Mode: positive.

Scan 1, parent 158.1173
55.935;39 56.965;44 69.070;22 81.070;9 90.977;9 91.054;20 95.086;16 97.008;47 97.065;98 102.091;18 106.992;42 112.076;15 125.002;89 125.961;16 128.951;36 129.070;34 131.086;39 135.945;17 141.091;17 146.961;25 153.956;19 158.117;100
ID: Neutral losses: NH3 to 141.091, C2H6O to 112.076. Composition C8H16NO2+; not identified further. A better scan would help confirm this. Much of the strong signal is not assigned to this ion. RT = 4.3 min

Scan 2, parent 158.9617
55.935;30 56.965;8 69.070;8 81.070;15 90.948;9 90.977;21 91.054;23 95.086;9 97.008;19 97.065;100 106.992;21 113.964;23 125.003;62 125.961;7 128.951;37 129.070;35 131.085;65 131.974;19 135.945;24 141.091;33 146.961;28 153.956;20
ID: Reads as iron adduct ion (FeC3H5NO3+). RT = 4.3 min

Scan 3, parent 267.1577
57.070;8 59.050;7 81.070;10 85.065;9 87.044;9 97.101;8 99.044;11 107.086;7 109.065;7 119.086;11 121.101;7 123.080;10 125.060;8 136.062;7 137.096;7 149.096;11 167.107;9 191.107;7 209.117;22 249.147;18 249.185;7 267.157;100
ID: Neutral losses: H2O to 249.147, C6H10O4 to 121.101. Fragments with one fitting formula: 119.086 C9H11+, 87.044 C4H7O2+, 81.070 C6H9+. RT = 4.3 min

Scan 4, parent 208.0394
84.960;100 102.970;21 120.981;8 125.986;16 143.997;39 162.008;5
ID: Reads as calcium adduct ion (CaC7H10N3O2+). RT = 4.4 min

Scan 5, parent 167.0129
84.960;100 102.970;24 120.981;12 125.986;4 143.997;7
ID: Likely inorganic or metal-containing ion. RT = 4.4 min

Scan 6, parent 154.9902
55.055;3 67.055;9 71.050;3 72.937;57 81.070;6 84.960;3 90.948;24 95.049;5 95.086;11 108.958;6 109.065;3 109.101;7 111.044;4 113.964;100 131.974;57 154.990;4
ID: Likely inorganic or metal-containing ion. RT = 4.4 min

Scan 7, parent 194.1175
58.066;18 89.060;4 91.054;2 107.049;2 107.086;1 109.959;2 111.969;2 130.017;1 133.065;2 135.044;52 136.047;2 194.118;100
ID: Neutral losses: C3H9N to 135.044. Main product ions: 135.044 C8H7O2+, 133.065 C9H9O+, 107.049 C7H7O+, 58.066 C3H8N+. [M]+ of C11H16NO2; best candidate, uncertain: (4-carboxyphenyl)methyl-trimethylazanium, C[N+](C)(C)Cc1ccc(C(=O)O)cc1. RT = 4.4 min.
Structure candidates for C11H16NO2 [M]+, most likely first: (4-carboxyphenyl)methyl-trimethylazanium, C[N+](C)(C)Cc1ccc(C(=O)O)cc1: 0.56; (3-carboxyphenyl)methyl-trimethylazanium, C[N+](C)(C)Cc1cccc(C(=O)O)c1: 0.06; something else: 0.38

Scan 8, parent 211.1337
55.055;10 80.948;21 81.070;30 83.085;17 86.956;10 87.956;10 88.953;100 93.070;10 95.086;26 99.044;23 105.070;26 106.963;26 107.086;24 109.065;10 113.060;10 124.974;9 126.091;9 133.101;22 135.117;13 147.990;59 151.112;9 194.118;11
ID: Fragment formulas: 105.070 C8H9+, 81.070 C6H9+. Ion C12H19O3+, likely [M+H]+ of C12H18O3; structure open. RT = 4.5 min

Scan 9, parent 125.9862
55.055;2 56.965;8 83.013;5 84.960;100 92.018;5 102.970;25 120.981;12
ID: Reads as calcium adduct ion (CaC3H4NO2+). RT = 4.5 min

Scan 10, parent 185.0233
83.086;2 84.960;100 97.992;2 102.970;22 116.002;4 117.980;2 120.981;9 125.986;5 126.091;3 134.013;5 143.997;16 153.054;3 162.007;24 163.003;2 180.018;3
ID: Reads as calcium adduct ion (CaC5H9N2O3+). RT = 4.5 min

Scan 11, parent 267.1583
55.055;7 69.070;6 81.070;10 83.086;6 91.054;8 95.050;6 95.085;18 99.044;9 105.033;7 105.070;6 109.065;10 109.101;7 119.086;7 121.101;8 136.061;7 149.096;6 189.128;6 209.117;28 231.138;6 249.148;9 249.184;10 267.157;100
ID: Neutral losses: H2O to 249.148, 2 H2O to 231.138, C6H10O4 to 121.101. Ranked ion formulas (unconfirmed): C15H23O4+ (score 0.84, explains 90%). Assuming C15H23O4+: assigned ions: 209.117 C12H17O3+, 109.065 C7H9O+, 95.085 C7H11+, 81.070 C6H9+. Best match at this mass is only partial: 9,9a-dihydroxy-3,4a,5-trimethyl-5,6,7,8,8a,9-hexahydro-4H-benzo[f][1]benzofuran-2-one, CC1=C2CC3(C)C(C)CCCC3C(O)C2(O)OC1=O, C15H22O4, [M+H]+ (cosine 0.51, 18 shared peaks). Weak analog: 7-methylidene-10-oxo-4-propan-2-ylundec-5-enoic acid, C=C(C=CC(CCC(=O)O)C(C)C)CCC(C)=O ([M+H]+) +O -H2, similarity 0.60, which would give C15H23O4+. RT = 4.5 min

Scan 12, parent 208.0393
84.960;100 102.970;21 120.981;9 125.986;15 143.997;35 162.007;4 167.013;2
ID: Reads as calcium adduct ion (CaC7H10N3O2+). RT = 4.6 min

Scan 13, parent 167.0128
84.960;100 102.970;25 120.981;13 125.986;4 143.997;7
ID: Likely inorganic or metal-containing ion. RT = 4.6 min

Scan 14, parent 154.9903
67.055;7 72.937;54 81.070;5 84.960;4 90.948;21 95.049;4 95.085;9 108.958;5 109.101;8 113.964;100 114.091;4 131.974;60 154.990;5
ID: Likely inorganic or metal-containing ion. RT = 4.6 min

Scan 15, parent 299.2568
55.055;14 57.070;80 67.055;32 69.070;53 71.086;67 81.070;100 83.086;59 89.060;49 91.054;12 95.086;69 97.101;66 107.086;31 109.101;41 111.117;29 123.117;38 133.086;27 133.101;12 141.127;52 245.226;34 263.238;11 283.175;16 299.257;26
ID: Neutral losses: 3 H2O to 245.226. Ion C18H35O3+, likely [M+H]+ of C18H34O3; structure open. Likely class: Fatty Acyls. RT = 4.7 min.
Structure candidates for C18H34O3 [M+H]+, most likely first: 9-Oxooctadecanoic acid, CCCCCCCCCC(=O)CCCCCCCC(=O)O: 0.46; 10-Oxooctadecanoic acid, CCCCCCCCC(=O)CCCCCCCCC(=O)O: 0.05; FA 18:1+1O, CCCCCCCCC1OC1CCCCCCCC(=O)O: 0.04; something else: 0.45

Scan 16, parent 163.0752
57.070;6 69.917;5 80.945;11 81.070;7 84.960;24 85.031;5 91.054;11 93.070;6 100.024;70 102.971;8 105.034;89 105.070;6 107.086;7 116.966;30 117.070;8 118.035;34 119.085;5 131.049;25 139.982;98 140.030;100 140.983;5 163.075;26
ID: Neutral losses: CH4O to 131.049. Peaks explained: 131.049 C9H7O+, 117.070 C9H9+, 105.034 C7H5O+, 91.054 C7H7+. Ion formula probably C10H11O2+. Much of the strong signal is not assigned to this ion. RT = 4.7 min

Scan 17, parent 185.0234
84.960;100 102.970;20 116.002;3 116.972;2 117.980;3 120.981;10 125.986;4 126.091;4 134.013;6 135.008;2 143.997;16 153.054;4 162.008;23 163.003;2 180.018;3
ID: Reads as calcium adduct ion (CaC5H9N2O3+). RT = 4.7 min

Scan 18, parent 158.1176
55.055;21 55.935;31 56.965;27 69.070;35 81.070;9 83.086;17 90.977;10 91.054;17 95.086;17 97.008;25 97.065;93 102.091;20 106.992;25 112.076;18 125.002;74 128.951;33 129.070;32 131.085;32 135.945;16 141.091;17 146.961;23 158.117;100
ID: Neutral losses: NH3 to 141.091, C2H6O to 112.076, C2H5NO2 to 83.086. Composition C8H16NO2+; not identified further. A better scan would help confirm this. RT = 4.7 min

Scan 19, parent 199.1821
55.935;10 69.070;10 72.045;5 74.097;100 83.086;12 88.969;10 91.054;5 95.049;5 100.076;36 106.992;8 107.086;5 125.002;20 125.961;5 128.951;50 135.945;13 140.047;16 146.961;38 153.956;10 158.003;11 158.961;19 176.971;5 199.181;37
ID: Fragments with one fitting formula: 83.086 C6H11+, 74.097 C4H12N+, 69.070 C5H9+. RT = 4.7 min

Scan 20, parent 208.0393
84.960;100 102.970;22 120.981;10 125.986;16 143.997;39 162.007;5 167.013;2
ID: Reads as calcium adduct ion (CaC7H10N3O2+). RT = 4.7 min

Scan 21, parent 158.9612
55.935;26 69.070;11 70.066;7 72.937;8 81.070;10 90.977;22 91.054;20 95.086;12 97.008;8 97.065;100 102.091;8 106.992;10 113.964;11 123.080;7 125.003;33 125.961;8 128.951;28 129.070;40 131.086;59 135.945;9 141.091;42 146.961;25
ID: Reads as iron adduct ion (FeC3H5NO3+). A better scan would help confirm this. RT = 4.7 min

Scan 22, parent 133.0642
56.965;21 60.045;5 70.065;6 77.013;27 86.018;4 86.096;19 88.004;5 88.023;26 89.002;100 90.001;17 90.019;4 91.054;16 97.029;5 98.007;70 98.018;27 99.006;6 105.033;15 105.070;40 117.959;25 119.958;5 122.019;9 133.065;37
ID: Neutral losses: CO to 105.070, C2H4 to 105.033, C2H2O to 91.054. Fragments with one fitting formula: 105.070 C8H9+, 91.054 C7H7+, 86.096 C5H12N+. RT = 4.8 min

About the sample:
Acquired on: Q Exactive
Sample: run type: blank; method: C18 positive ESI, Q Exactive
Title: Amerindians UrbanizationGradient
